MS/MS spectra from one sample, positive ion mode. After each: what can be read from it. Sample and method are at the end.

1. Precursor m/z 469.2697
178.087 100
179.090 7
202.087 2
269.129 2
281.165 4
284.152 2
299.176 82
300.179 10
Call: Best ion formula, uncertain: C27H37N2O5+. It comes off at 7.8 min.
Peak formulas, by exact mass: 178.087: C10H12NO2+; 281.165: C18H21N2O+; 299.176: C18H23N2O2+

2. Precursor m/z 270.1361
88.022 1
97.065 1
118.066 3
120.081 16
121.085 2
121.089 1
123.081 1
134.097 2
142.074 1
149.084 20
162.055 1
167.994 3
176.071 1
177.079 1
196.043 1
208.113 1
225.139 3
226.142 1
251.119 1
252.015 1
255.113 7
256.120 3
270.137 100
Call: Fragments with one fitting formula: 134.097 C9H12N+, 120.081 C8H10N+, 118.066 C8H8N+. No confident formula. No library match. It comes off at 7.8 min.

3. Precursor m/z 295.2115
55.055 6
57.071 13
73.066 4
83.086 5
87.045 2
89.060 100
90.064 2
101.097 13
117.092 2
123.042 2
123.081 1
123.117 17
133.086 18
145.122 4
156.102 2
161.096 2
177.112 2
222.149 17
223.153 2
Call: [M+H]+ of C14H30O6; a weak lead is 2-[2-[2-[2-(2-butoxyethoxy)ethoxy]ethoxy]ethoxy]ethanol, CCCCOCCOCCOCCOCCOCCO or something close to it. It comes off at 8.5 min.
Peak formulas, by exact mass: 55.055: C4H7+; 57.071: C4H9+; 73.066: C4H9O+; 83.086: C6H11+; 89.060: C4H9O2+; 101.097: C6H13O+; 123.117: C9H15+; 133.086: C6H13O3+; 145.122: C8H17O2+
Structure candidates for C14H30O6 [M+H]+, most likely first: 0.43 2-[2-[2-[2-(2-butoxyethoxy)ethoxy]ethoxy]ethoxy]ethanol, CCCCOCCOCCOCCOCCOCCO; 0.57 something else

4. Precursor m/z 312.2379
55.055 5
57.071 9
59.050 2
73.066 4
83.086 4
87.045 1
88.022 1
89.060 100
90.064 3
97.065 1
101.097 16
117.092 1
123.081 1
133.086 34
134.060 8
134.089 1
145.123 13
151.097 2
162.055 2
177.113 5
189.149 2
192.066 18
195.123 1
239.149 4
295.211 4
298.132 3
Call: Likely 2-[2-[2-[2-(2-butoxyethoxy)ethoxy]ethoxy]ethoxy]ethanol, CCCCOCCOCCOCCOCCOCCO (C14H30O6, [M+NH4]+). It comes off at 8.5 min.
Peak formulas, by exact mass: 55.055: C4H7+; 57.071: C4H9+ from *CCCC; 83.086: C6H11+; 89.060: C4H9O2+ from *CCOCCO; 101.097: C6H13O+ from *CCOCCCC; 133.086: C6H13O3+ from *CCOCCOCCO; 145.123: C8H17O2+ from *CCOCCOCCCC
Structure candidates for C14H30O6 [M+NH4]+, most likely first: 0.74 2-[2-[2-[2-(2-butoxyethoxy)ethoxy]ethoxy]ethoxy]ethanol, CCCCOCCOCCOCCOCCOCCO; 0.26 something else

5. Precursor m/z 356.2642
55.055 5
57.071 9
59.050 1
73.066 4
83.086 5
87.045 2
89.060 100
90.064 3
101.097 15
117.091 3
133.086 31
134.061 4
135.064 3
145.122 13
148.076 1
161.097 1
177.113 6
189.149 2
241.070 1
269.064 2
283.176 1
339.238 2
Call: [M+NH4]+ of C16H34O7; a weak lead is CCCCOCCOCCOCCOCCOCCOCCO or something close to it. It comes off at 8.5 min.
Peak formulas, by exact mass: 55.055: C4H7+; 57.071: C4H9+; 83.086: C6H11+; 89.060: C4H9O2+; 101.097: C6H13O+; 133.086: C6H13O3+; 145.122: C8H17O2+; 177.113: C8H17O4+
Structure candidates for C16H34O7 [M+NH4]+, most likely first: 0.40 CCCCOCCOCCOCCOCCOCCOCCO; 0.60 something else

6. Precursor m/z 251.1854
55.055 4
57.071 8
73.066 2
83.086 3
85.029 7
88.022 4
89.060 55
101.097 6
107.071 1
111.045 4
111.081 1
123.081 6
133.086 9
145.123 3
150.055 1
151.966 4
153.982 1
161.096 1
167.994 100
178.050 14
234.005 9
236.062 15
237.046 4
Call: [M+H]+ of C12H26O5; best candidate, uncertain: Tetraethyleneglycol monobutyl ether, CCCCOCCOCCOCCOCCO. Much of the strong signal is not assigned to this ion. It comes off at 8.6 min.

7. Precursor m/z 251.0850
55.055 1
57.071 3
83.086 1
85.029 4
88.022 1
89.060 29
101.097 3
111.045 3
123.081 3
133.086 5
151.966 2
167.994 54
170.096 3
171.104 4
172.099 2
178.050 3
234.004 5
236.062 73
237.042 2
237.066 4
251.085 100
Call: Likely Dansylamide, CN(C)c1cccc2c(S(N)(=O)=O)cccc12 (C12H14N2O2S, [M+H]+). It comes off at 8.7 min.
Peak formulas, by exact mass: 57.071: C4H9+; 85.029: C4H5O2+; 111.045: C6H7O2+; 123.081: C8H11O+; 170.096: C12H12N+ from *c1cccc2c(N(C)C)cccc12; 236.062: C11H12N2O2S+•; 251.085: precursor
Structure candidates for C12H14N2O2S [M+H]+, most likely first: 0.85 Dansylamide, CN(C)c1cccc2c(S(N)(=O)=O)cccc12; 0.15 something else

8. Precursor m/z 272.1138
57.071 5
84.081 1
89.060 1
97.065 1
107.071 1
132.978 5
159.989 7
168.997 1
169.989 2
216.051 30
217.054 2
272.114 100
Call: Precursor loses C4H8 to 216.051. Fragments with one fitting formula: 57.071 C4H9+. Candidate ion formulas, none certain: C12H18NO6+ (82% of fragment height). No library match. It comes off at 9.0 min.

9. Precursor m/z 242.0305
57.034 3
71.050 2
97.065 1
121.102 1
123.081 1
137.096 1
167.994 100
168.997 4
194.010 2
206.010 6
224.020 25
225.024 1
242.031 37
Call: [M+H]+ of C10H11NO2S2; best candidate, uncertain: 3-(1,3-benzothiazol-2-ylsulfanyl)propane-1,2-diol, OCC(O)CSc1nc2ccccc2s1. Likely class: Benzothiazoles. It comes off at 9.0 min.
Peak formulas, by exact mass: 167.994: C7H6NS2+ (loss of C3H6O2); 206.010: C10H8NS2+ (loss of 2 H2O); 224.020: C10H10NOS2+ (loss of H2O); 242.031: precursor
Structure candidates for C10H11NO2S2 [M+H]+, most likely first: 0.69 3-(1,3-benzothiazol-2-ylsulfanyl)propane-1,2-diol, OCC(O)CSc1nc2ccccc2s1; 0.31 something else

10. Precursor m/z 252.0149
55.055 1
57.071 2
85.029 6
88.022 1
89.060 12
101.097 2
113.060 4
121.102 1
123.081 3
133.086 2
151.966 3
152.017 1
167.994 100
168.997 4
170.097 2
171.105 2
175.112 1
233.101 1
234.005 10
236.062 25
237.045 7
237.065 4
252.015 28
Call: Best ion formula, uncertain: C11H10NO2S2+. It comes off at 9.0 min.
Peak formulas, by exact mass: 85.029: C4H5O2+; 167.994: C7H6NS2+ (loss of C4H4O2); 234.005: C11H8NOS2+ (loss of H2O); 252.015: precursor
Structure candidates for C11H9NO2S2 [M+H]+, most likely first: 0.33 4-(1,3-benzothiazol-2-ylsulfanyl)but-2-enoic acid, O=C(O)C=CCSc1nc2ccccc2s1; 0.06 S-(1,3-benzothiazol-2-yl) 3-oxobutanethioate, CC(=O)CC(=O)Sc1nc2ccccc2s1; 0.61 something else

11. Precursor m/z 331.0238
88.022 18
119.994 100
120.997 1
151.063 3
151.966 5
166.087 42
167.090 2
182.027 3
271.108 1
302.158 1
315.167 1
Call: Ion C12H15N2O3S3+, likely [M+H]+ of C12H14N2O3S3; structure open. It comes off at 9.1 min.
Peak formulas, by exact mass: 88.022: C3H6NS+; 119.994: C3H6NS2+; 166.087: C9H12NO2+

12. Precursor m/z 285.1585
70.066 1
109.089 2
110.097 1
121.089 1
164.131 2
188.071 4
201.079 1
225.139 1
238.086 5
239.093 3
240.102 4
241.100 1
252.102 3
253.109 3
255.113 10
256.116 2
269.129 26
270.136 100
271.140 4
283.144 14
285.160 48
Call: Best ion formula, uncertain: C17H21N2O2+. This scan alone may not settle the call. It comes off at 9.3 min.

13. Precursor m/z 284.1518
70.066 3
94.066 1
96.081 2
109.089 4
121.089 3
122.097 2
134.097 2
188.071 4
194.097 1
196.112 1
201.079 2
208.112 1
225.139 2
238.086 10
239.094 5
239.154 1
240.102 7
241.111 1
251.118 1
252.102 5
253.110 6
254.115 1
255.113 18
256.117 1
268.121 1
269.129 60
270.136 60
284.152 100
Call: Best ion formula, uncertain: C15H18N5O+. It comes off at 9.3 min.
Peak formulas, by exact mass: 70.066: C4H8N+; 238.086: C13H10N4O+•; 239.094: C13H11N4O+ (loss of C2H7N); 240.102: C13H12N4O+•; 253.110: C14H13N4O+ (loss of CH5N); 255.113: C13H13N5O+•; 269.129: C14H15N5O+•; 270.136: C14H16N5O+ (loss of CH2); 284.152: precursor

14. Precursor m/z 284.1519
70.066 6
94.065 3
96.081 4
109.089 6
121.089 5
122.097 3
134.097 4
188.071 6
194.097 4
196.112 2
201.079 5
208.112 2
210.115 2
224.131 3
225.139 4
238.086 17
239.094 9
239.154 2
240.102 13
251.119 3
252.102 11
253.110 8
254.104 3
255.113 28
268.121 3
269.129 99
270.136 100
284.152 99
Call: Best ion formula, uncertain: C15H18N5O+. It comes off at 10.0 min.
Peak formulas, by exact mass: 70.066: C4H8N+; 96.081: C6H10N+; 201.079: C10H9N4O+ (loss of C5H9N); 238.086: C13H10N4O+•; 239.094: C13H11N4O+ (loss of C2H7N); 240.102: C13H12N4O+•; 252.102: C14H12N4O+•; 253.110: C14H13N4O+ (loss of CH5N); 255.113: C13H13N5O+•; 269.129: C14H15N5O+•; 270.136: C14H16N5O+ (loss of CH2); 284.152: precursor

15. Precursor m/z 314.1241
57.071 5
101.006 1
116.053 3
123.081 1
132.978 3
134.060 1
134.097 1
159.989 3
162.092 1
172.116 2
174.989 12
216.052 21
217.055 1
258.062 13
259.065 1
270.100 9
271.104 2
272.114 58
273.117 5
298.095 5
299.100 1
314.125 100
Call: Precursor loses C2H2O to 272.114, C4H8 to 258.062. Candidate ion formulas, none certain: C14H20NO7+ (65% of fragment height). If C14H20NO7+: fragment formulas: 272.114 C12H18NO6+, 258.062 C10H12NO7+, 216.052 C8H10NO6+, 174.989 C5H3O7+, 159.989 C4H2NO6+, 132.978 C3HO6+, 57.071 C4H9+. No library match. It comes off at 10.1 min.

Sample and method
Source given for the study: environmental samples
Sample: method: hydroxyl derivatization
Project: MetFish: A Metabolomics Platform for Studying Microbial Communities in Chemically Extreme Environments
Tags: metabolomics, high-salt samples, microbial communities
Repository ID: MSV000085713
